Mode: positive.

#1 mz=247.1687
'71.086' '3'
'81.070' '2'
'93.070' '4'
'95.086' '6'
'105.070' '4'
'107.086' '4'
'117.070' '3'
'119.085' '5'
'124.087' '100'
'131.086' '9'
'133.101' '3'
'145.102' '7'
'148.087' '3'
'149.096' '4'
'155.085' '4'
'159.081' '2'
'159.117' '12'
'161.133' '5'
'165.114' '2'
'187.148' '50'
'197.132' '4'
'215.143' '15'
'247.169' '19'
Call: Tentative composition C16H23O2+. Eluted at 8.2 min.

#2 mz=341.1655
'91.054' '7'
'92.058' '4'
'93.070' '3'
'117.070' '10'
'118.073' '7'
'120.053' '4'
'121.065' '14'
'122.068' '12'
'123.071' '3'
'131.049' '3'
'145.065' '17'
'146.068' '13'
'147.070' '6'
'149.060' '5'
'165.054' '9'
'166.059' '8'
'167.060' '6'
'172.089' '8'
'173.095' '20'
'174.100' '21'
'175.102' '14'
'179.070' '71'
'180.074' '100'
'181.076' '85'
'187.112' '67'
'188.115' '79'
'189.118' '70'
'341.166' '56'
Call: Fragments with one fitting formula: 121.065 C8H9O+, 117.070 C9H9+, 91.054 C7H7+. Eluted at 8.4 min.

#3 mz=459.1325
'135.000' '3'
'179.035' '3'
'209.012' '8' (C9H6ClN2O2+)
'223.028' '8' (C10H8ClN2O2+)
'227.023' '30'
'240.186' '3'
'241.038' '16' (C10H10ClN2O3+)
'245.035' '5'
'267.140' '3'
'299.729' '2'
'311.058' '10' (C17H12ClN2O2+)
'315.054' '5' (C16H12ClN2O3+)
'317.069' '3'
'329.070' '100' (C17H14ClN2O3+)
'347.081' '49'
'352.086' '5'
'383.118' '8'
'395.120' '3'
'413.128' '92' (C22H22ClN2O4+)
'459.129' '5' (C23H24ClN2O6+ (precursor))
Call: Tentative composition C23H24ClN2O6+. Eluted at 8.4 min.
Candidates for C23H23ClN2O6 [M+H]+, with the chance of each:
COc1cn(C(CC2CCCCO2)C(=O)O)c(=O)cc1-c1cc(Cl)ccc1-c1cnco1, p=0.06
COc1cn(C(CC2CCCCO2)C(=O)O)c(=O)cc1-c1cc(Cl)ccc1-c1ccon1, p=0.05
none of these, p=0.89

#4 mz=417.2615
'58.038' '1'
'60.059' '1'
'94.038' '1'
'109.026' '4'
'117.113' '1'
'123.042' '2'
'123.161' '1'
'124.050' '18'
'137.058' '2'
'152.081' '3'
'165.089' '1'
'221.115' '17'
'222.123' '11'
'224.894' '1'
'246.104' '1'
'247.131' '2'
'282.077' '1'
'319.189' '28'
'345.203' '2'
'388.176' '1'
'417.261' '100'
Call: Fragments with one fitting formula: 117.113 C4H13N4+. Candidate ion formulas, none certain: C23H38NaO5+, score 0.10. Eluted at 8.4 min.

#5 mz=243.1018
'67.055' '4' (C5H7+)
'69.034' '3' (C4H5O+)
'93.070' '4' (C7H9+)
'95.049' '4' (C6H7O+)
'95.086' '5' (C7H11+)
'107.049' '2' (C7H7O+)
'107.085' '2' (C8H11+)
'109.028' '4' (C6H5O2+)
'109.101' '10'
'111.044' '4' (C6H7O2+)
'119.086' '8' (C9H11+)
'121.065' '4' (C8H9O+)
'123.044' '8' (C7H7O2+)
'123.080' '2' (C8H11O+)
'133.101' '2'
'137.096' '12'
'147.080' '4' (C10H11O+)
'153.091' '3'
'161.060' '7' (C10H9O2+)
'165.091' '10'
'182.072' '3' (C13H10O+•)
'183.102' '3'
'197.096' '12' (C14H13O+)
'197.133' '3'
'215.107' '3' (C14H15O2+)
'225.091' '9' (C15H13O2+)
'228.077' '5' (C14H12O3+•)
'243.102' '100' (C15H15O3+ (precursor))
Call: Composition C15H15O3+; not identified further. Eluted at 8.5 min.

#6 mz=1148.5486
'71.013' '25' (C3H3O2+)
'83.049' '9' (C5H7O+)
'85.029' '70' (C4H5O2+)
'91.863' '9'
'95.085' '12' (C7H11+)
'97.028' '55' (C5H5O2+)
'107.086' '7' (C8H11+)
'111.044' '31' (C6H7O2+)
'129.055' '8' (C6H9O3+)
'141.018' '100' (C6H5O4+)
'149.045' '9' (C5H9O5+)
'149.133' '9' (C11H17+)
'155.106' '7' (C9H15O2+)
'159.029' '46' (C6H7O5+)
'177.039' '40' (C6H9O6+)
'189.219' '7'
'203.179' '13' (C15H23+)
'266.035' '7' (C4H12NO12+)
'317.050' '9' (C12H13O10+)
'335.062' '24' (C12H15O11+)
'353.071' '12' (C12H17O12+)
'399.426' '8'
'439.355' '16'
'576.318' '8'
'584.919' '9'
'861.325' '9' (C35H57O24+)
'979.747' '9'
'1018.182' '10'
Call: Tentatively CC1OC(OC2C(OC3C(OC4C(OC5CCC6(C)C(CCC7(C)C6CC=C6C8CC(C)(C(=O)O)CCC8(C)CCC67C)C5(C)C)OC(C(=O)O)C(O)C4O)OC(C(=O)O)C(O)C3O)OC(C(=O)O)C(O)C2O)C(O)C(O)C1O or a related isomer (C54H82O25, [M+NH4]+). Class: Prenol lipids. Eluted at 8.8 min.
Candidates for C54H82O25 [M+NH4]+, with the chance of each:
CC1OC(OC2C(OC3C(OC4C(OC5CCC6(C)C(CCC7(C)C6CC=C6C8CC(C)(C(=O)O)CCC8(C)CCC67C)C5(C)C)OC(C(=O)O)C(O)C4O)OC(C(=O)O)C(O)C3O)OC(C(=O)O)C(O)C2O)C(O)C(O)C1O, p=0.55
none of these, p=0.45

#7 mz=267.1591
'57.070' '100' (C4H9+)
'67.054' '3'
'79.055' '3'
'81.033' '3'
'85.065' '84' (C5H9O+)
'91.864' '4'
'95.049' '11' (C6H7O+)
'108.027' '3'
'109.101' '9' (C8H13+)
'119.085' '13' (C9H11+)
'123.044' '57' (C7H7O2+)
'123.829' '3'
'137.096' '34' (C9H13O+)
'147.080' '15' (C10H11O+)
'165.091' '26' (C10H13O2+)
'201.004' '7'
'212.106' '4'
'215.848' '4'
Call: Composition C15H23O4+; not identified further. Class: Prenol lipids. Eluted at 9.0 min.
Candidates, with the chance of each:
CC(C)CC(=O)OC1C(=O)C(CO)=CC(O)C1C(C)C as [M+H-H2O]+, p=0.30
CC(C)CC(=O)OC1C(=O)C(CO)=CC=C1C(C)C as [M+H]+ (in silico), p=0.04
none of these, p=0.66

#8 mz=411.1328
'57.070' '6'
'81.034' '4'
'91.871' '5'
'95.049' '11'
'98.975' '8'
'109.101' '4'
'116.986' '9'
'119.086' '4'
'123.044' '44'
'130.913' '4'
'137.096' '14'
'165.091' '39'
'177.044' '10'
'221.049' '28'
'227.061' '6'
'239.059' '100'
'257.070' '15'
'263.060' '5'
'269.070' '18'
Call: Fragments with one fitting formula: 165.091 C10H13O2+, 137.096 C9H13O+, 123.044 C7H7O2+, 95.049 C6H7O+, 57.070 C4H9+. Candidate ion formulas, none certain: C17H23N4O6S+, score 0.18. Eluted at 9.0 min.

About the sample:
Acquired on: Q Exactive
Preparation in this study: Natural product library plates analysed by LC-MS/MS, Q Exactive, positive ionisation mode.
Method: Q Exactive, positive mode
Material: natural product library plate
Study: NIH NPAC ACONN Natural Products - Q-Exactive - Positive
MassIVE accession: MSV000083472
